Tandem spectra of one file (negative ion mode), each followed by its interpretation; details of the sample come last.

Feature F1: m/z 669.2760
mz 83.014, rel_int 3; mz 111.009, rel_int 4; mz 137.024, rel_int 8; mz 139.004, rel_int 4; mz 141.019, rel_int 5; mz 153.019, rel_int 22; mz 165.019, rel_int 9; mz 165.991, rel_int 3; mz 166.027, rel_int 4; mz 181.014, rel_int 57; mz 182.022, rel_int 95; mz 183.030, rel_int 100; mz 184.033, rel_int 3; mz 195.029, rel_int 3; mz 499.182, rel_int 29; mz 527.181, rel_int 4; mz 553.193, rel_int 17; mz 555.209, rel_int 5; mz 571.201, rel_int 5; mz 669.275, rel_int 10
Fragments: 499.182 C23H31O12-, 183.030 C8H7O5-, 181.014 C8H5O5-. Best ion formula, uncertain: C32H45O15-. Confidence 0.85. Energy setting: 27.5.

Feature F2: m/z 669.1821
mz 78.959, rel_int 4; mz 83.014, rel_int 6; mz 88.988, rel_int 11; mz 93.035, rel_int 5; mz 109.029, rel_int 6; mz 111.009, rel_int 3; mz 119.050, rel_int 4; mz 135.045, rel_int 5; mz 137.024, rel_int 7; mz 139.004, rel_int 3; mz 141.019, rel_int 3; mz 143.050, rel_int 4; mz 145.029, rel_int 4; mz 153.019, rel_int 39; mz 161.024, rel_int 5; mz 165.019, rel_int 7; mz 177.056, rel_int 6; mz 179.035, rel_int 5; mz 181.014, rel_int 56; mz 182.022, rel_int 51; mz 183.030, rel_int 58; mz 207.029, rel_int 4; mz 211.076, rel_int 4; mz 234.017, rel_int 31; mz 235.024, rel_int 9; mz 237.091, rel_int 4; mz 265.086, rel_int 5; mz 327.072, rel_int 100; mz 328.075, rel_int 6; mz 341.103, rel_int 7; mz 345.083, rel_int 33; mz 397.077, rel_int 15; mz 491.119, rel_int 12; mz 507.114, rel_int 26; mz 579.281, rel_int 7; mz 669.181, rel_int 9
Fragment formulas: 507.114 C23H23O13-, 345.083 C14H17O10-, 327.072 C14H15O9-, 183.030 C8H7O5-, 181.014 C8H5O5-, 153.019 C7H5O4-. Best ion formula, uncertain: C33H33O15-. Confidence 0.82. Energy setting: 27.5.

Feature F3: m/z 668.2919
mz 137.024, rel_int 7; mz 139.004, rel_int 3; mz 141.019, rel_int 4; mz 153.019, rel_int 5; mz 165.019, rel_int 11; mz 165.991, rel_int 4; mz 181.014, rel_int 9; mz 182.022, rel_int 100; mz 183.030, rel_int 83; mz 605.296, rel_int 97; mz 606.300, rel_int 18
Formula candidates: C32H46NO14-, score 0.71; C25H51NO17P-, score 0.20. Top candidate: [M-H]- of C32H47NO14. Assuming C32H46NO14-: fragments: 183.030 C8H7O5-, 165.019 C8H5O4-. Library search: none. Energy setting: 27.5.

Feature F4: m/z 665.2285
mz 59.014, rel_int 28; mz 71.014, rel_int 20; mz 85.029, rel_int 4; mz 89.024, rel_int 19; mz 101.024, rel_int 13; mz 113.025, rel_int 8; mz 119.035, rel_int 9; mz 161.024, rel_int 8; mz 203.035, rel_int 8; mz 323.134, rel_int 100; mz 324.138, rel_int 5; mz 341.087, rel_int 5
Formula candidates: C28H41O18-, score 0.66. Assuming C28H41O18-: fragments: 323.134 C13H23O9-, 119.035 C4H7O4-, 101.024 C4H5O3-, 89.024 C3H5O3-, 71.014 C3H3O2-, 59.014 C2H3O2-. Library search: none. Energy setting: 27.5.

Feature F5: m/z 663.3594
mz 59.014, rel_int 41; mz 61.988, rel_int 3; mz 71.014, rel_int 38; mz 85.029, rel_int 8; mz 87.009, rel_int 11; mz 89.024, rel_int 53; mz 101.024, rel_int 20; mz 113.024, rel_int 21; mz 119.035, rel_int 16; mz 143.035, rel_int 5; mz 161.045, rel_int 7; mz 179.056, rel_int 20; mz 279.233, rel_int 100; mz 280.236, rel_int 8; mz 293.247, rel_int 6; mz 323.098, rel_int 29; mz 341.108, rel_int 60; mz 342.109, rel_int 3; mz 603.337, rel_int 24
Assigned ions: 341.108 C12H21O11-, 279.233 C18H31O2-, 89.024 C3H5O3-. [M+CH3COO]- of C30H52O12; a weak lead is CCCCCC=CCC=CCCCCCCCC(=O)OCC1OC(OC2OC(CO)C(O)C(O)C2O)C(O)C(O)C1O or something close to it. Confidence 0.51. Energy setting: 27.5.
Possible structures for C30H52O12 [M+CH3COO]- (probability): CCCCCC=CCC=CCCCCCCCC(=O)OCC1OC(OC2(CO)OC(CO)C(O)C2O)C(O)C(O)C1O, p=20%; CCCCCC=CCC=CCCCCCCCC(=O)OCC1OC(OC2OC(CO)C(O)C(O)C2O)C(O)C(O)C1O, p=8%; CCCCCC=CCC=CCCCCCCCC(=O)OCC1OC(CO)(OC2OC(CO)C(O)C(O)C2O)C(O)C1O, p=5%; CCCCCC=CCC=CCCCCCCCC(=O)OCC1(OC2OC(CO)C(O)C(O)C2O)OC(CO)C(O)C1O, p=4%; other, p=63%

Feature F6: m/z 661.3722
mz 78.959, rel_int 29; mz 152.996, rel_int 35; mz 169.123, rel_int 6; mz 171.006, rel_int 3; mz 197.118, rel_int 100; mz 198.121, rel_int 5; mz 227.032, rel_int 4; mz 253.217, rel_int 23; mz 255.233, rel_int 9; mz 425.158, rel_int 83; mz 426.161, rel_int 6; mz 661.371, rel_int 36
Fragment formulas: 425.158 C17H30O10P-, 197.118 C11H17O3-, 152.996 C3H6O5P-. Best ion formula, uncertain: C33H58O11P-. Energy setting: 27.5.

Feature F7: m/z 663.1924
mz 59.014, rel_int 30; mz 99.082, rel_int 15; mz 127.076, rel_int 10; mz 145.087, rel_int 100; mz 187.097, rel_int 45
Formula candidates: C31H35O16-, score 0.89. Top candidate: [M-H]- of C31H36O16. Assuming C31H35O16-: fragment formulas: 187.097 C9H15O4-, 145.087 C7H13O3-. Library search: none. Energy setting: 27.5.

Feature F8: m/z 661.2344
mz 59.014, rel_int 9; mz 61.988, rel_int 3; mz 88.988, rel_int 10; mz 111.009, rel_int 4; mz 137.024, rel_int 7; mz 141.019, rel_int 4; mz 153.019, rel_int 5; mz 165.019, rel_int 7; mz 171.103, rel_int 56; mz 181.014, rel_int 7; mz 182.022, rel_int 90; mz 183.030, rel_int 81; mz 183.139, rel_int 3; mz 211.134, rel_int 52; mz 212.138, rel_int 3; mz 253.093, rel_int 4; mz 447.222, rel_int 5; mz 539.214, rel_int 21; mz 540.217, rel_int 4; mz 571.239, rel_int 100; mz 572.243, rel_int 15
Fragment formulas: 571.239 C27H39O13-, 211.134 C12H19O3-, 183.030 C8H7O5-, 171.103 C9H15O3-. Best ion formula, uncertain: C29H41O17-. Confidence 0.59. Energy setting: 27.5.

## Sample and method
Source given for the study: Pleuropterus multiflorus
Instrument: Q Exactive
Dataset: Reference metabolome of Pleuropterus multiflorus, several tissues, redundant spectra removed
